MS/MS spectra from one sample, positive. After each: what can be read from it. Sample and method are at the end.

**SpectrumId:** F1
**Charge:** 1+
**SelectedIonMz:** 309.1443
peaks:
[309.143 999] "precursor", [291.133 455] "C15H19N2O4+ loss of H2O", [203.106 405] "C13H15O2+", [292.117 388], [274.106 304] "C15H16NO4+ loss of H2O + NH3"
[246.113 227] "C14H16NO3+ loss of CH5NO2", [273.124 186] "C15H17N2O3+ loss of 2 H2O", [264.121 157], [161.060 120] "C10H9O2+", [263.139 106] "C14H19N2O3+ loss of CH2O2"
[291.171 100], [175.112 95] "C12H15O+", [231.102 86] "C14H15O3+ loss of CH6N2O2", [220.133 72] "C13H18NO2+ loss of C2H3NO3", [124.076 71] "C7H10NO+"
[204.102 38] "C12H14NO2+", [245.130 36], [136.076 33] "C8H10NO+", [247.143 31] "C14H19N2O2+ loss of CH2O3", [109.065 30] "C7H9O+"
[180.102 29] "C10H14NO2+", [218.118 29] "C13H16NO2+ loss of C2H5NO3", [157.101 29] "C12H13+", [177.091 28] "C11H13O2+", [202.123 27] "C13H16NO+"
[110.060 25] "C6H8NO+", [131.085 25] "C10H11+", [232.098 24] "C13H14NO3+ loss of C2H7NO2"
Annotation: C15H21N2O5+; most likely C15H20N2O5 as [M+H]+. No structure assigned. (p = 0.71). Retention time: 169 s.

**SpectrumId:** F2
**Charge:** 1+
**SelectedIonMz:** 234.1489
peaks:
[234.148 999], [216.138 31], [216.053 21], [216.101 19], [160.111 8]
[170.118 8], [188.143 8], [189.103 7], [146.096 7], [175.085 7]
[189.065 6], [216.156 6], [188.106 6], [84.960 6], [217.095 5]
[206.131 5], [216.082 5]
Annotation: Composition C14H20NO2+; not identified further. Retention time: 156 s.

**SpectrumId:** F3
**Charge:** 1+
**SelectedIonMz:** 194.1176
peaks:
[194.118 999] "precursor", [135.044 232] "C8H7O2+ loss of C3H9N", [181.059 63], [136.076 60] "C8H10NO+ loss of C3H6O", [176.107 45] "C11H14NO+ loss of H2O"
[181.073 29], [107.049 22] "C7H7O+ loss of C4H9NO", [166.123 21] "C10H16NO+ loss of CO", [176.070 21], [85.065 10] "C5H9O+"
Annotation: C11H16NO2+; most likely C11H15NO2 as [M+H]+. No structure assigned. This scan alone may not settle the call. (p = 0.83). Retention time: 161 s.

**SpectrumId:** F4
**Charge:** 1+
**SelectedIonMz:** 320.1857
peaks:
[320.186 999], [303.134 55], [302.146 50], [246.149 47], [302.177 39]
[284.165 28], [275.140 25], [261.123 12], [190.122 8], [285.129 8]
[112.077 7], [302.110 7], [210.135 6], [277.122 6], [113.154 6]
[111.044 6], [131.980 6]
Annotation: Composition C18H26NO4+; not identified further. This scan alone may not settle the call. Retention time: 165 s.

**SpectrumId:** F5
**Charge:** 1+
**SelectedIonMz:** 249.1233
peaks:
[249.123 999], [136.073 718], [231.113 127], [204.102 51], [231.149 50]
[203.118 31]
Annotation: Ion formula probably C13H17N2O3+. Retention time: 159 s.

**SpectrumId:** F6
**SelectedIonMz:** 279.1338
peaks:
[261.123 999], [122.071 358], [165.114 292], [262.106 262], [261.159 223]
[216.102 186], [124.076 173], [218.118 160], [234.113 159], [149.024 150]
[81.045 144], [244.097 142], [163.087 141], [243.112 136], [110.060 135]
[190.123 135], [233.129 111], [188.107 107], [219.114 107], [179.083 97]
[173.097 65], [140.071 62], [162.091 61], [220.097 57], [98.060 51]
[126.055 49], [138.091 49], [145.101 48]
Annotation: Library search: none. Formula: undetermined. Precursor loses H2O to 261.123, H2O + NH3 to 244.097, 2 H2O to 243.112, CH3NO to 234.113. By mass alone: 140.071 C7H10NO2+, 124.076 C7H10NO+, 122.071 C6H8N3+, 110.060 C6H8NO+, 98.060 C5H8NO+, 81.045 C4H5N2+. Retention time: 167 s.

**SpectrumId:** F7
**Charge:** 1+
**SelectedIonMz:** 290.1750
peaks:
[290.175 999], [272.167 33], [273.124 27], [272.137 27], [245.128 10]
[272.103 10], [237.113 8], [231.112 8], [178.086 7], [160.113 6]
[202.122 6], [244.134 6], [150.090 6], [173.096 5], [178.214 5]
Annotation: Ion formula probably C17H24NO3+. This ion alone may not settle the call. Retention time: 171 s.

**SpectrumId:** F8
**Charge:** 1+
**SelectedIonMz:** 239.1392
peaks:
[239.140 999] "precursor", [221.130 254], [222.113 105] "C12H16NO3+ loss of NH3", [194.117 86] "C11H16NO2+ loss of CH3NO", [176.107 74] "C11H14NO+ loss of CH5NO2"
[193.135 61], [161.096 56] "C11H13O+ loss of CH6N2O2", [110.060 54] "C6H8NO+", [89.060 50], [222.059 46]
[124.076 43] "C7H10NO+", [203.107 42], [137.096 39] "C9H13O+", [135.081 39] "C9H11O+", [124.112 39] "C8H14N+"
[133.101 38] "C10H13+", [204.103 37], [123.081 36] "C8H11O+", [179.107 36] "C11H15O2+ loss of CH4N2O", [175.112 35]
[153.066 35] "C7H9N2O2+ loss of C5H10O", [180.102 35] "C10H14NO2+ loss of C2H5NO", [162.092 34] "C10H12NO+ loss of C2H7NO2", [138.092 31] "C8H12NO+", [179.017 30]
[178.123 30] "C11H16NO+ loss of CH3NO2", [107.085 18] "C8H11+", [122.097 18] "C8H12N+"
Annotation: Composition C12H19N2O3+; not identified further. (p = 0.99). Retention time: 169 s.

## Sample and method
Source given for the study: environmental samples
MS platform: Q Exactive
Preparation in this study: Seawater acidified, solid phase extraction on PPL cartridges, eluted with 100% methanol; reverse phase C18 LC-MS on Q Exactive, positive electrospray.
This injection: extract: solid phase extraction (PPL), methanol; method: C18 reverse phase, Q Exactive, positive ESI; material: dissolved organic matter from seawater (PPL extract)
Title: Lab ETNP 2017 and 2018
Repository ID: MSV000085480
